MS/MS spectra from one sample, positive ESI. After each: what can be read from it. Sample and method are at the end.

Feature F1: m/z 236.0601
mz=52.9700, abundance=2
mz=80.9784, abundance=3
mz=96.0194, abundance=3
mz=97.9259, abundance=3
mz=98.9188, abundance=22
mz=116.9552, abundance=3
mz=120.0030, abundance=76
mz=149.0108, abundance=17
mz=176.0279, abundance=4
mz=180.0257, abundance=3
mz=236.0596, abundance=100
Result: No formula scored well. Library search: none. tR 1.5 min.

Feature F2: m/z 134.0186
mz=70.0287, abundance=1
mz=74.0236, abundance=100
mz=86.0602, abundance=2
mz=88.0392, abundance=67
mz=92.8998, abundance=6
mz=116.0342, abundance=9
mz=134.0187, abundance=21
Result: No formula scored well. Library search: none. tR 1.5 min.

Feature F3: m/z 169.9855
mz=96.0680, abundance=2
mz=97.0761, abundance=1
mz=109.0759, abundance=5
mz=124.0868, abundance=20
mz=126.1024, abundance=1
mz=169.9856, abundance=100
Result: No formula scored well. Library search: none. tR 1.5 min.

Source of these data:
Organism or sample type: Homo sapiens
Preparation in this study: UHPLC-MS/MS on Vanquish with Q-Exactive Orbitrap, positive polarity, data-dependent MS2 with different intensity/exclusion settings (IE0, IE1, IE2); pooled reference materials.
Sample: material: cord serum; method: LC-MS/MS positive, data-dependent MS2 setting IE0
Project: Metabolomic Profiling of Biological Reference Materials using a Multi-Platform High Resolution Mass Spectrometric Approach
